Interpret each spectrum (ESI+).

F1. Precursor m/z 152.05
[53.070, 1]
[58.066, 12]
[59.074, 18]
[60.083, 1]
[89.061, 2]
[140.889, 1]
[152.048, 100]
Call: Low-mass fragments fit 89.061 C4H9O2+, 58.066 C3H8N+. Retention 33.4 min.

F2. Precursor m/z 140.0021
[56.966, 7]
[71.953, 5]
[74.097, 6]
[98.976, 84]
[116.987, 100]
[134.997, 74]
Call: Likely inorganic or metal-containing ion. Retention 32.9 min.

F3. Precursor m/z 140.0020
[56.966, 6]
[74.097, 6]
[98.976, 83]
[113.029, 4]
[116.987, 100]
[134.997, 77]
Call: Likely inorganic or metal-containing ion. Retention 33.3 min.

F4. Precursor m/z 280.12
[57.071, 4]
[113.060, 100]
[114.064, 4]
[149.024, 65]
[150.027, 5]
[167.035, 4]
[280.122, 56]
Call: Low-mass fragments fit 113.060 C6H9O2+. Retention 32.6 min.

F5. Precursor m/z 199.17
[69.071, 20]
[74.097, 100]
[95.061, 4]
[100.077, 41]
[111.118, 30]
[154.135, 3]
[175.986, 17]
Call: Low-mass fragments fit 111.118 C8H15+, 69.071 C5H9+. Retention 32.9 min.

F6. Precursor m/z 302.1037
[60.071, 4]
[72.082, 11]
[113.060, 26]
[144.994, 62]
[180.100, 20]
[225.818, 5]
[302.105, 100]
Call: Low-mass fragments fit 113.060 C6H9O2+, 72.082 C4H10N+. Retention 32.6 min.

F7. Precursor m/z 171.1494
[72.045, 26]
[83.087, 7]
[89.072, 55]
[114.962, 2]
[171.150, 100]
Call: Low-mass fragments fit 89.072 C3H9N2O+, 83.087 C6H11+, 72.045 C3H6NO+. Retention 33.2 min.

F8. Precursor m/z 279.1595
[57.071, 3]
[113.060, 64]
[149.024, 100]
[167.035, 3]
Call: Low-mass fragments fit 113.060 C6H9O2+. Retention 33.2 min.

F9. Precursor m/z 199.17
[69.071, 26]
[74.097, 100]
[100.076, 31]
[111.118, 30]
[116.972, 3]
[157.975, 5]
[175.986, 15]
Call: Low-mass fragments fit 111.118 C8H15+, 69.071 C5H9+. Retention 33.4 min.

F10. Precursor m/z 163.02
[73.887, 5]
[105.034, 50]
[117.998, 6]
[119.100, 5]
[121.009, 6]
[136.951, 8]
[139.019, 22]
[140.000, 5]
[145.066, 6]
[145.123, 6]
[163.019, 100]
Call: No confident match or formula. Retention 33.0 min.

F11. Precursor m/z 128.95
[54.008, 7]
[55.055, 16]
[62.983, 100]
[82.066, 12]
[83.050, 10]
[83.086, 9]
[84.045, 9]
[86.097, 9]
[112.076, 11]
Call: Not annotated. Retention 32.5 min.

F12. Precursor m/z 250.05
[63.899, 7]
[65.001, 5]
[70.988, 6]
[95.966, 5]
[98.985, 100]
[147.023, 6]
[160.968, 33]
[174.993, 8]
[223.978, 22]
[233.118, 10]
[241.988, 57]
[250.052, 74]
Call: Likely inorganic or metal-containing ion. Retention 33.0 min.

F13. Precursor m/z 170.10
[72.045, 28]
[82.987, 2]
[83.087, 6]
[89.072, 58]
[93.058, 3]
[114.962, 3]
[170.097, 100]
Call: Low-mass fragments fit 83.087 C6H11+. Retention 33.0 min.

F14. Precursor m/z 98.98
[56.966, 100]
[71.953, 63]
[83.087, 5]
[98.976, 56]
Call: Likely inorganic or metal-containing ion. Retention 33.0 min.

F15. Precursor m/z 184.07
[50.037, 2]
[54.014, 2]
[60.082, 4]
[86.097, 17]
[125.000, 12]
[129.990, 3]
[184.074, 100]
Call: Low-mass fragments fit 60.082 C3H10N+. Retention 33.4 min.

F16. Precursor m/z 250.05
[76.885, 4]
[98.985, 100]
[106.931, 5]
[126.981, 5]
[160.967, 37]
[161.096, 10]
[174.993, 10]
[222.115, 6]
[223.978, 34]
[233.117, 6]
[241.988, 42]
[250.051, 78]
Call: Likely inorganic or metal-containing ion. Retention 33.4 min.

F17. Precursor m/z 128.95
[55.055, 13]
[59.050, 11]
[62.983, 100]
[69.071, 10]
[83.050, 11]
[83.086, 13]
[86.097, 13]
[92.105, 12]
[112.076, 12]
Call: Unassigned. Retention 33.3 min.

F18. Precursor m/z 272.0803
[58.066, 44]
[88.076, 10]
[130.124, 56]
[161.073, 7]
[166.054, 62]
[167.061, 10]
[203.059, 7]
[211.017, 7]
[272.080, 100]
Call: Low-mass fragments fit 130.124 C7H16NO+, 88.076 C4H10NO+. Retention 33.0 min.

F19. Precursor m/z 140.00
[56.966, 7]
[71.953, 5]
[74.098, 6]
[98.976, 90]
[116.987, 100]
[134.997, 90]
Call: Likely inorganic or metal-containing ion. Retention 32.7 min.

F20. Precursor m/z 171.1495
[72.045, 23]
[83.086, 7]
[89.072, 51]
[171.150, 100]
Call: Low-mass fragments fit 89.072 C3H9N2O+, 83.086 C6H11+, 72.045 C3H6NO+. Retention 32.8 min.

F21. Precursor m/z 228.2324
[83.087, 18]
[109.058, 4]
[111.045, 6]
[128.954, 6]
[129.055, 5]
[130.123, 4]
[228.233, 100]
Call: Low-mass fragments fit 83.087 C6H11+. Retention 33.4 min.

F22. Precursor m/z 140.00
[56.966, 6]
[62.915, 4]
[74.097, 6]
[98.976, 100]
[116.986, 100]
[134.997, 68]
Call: Likely inorganic or metal-containing ion. Retention 33.5 min.

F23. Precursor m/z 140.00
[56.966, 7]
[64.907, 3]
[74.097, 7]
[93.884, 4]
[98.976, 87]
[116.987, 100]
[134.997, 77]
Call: Likely inorganic or metal-containing ion. Retention 33.1 min.

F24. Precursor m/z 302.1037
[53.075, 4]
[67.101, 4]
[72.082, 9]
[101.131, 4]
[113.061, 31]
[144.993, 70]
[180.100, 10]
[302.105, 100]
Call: Low-mass fragments fit 113.061 C6H9O2+, 72.082 C4H10N+. Retention 33.3 min.

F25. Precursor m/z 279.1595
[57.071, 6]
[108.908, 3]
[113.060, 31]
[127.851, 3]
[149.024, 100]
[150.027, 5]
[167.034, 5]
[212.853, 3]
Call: Low-mass fragments fit 113.060 C6H9O2+, 57.071 C4H9+. Retention 33.5 min.

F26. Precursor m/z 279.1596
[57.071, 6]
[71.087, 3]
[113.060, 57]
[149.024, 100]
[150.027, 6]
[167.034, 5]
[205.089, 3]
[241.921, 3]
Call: Low-mass fragments fit 113.060 C6H9O2+, 57.071 C4H9+. Retention 32.8 min.

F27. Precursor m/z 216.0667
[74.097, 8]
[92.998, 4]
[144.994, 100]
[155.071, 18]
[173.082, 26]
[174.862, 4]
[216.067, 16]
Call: No confident match or formula. Retention 33.3 min.

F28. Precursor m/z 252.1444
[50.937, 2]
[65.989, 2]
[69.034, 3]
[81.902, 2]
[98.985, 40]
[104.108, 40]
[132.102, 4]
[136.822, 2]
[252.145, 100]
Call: Low-mass fragments fit 104.108 C5H14NO+, 69.034 C4H5O+. Retention 33.5 min.

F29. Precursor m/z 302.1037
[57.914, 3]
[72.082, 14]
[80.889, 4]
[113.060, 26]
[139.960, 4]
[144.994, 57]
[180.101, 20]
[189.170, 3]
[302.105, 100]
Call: Low-mass fragments fit 113.060 C6H9O2+, 72.082 C4H10N+. Retention 33.0 min.

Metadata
Organism or sample type: Paenibacillus_sp
MS platform: Q Exactive
Preparation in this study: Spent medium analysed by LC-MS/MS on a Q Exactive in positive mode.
Strain: URHA0014
Method: Q Exactive, positive mode, LC-MS/MS
Material: spent medium
Treatment: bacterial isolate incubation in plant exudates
Study: Avena isolates exudates uptake
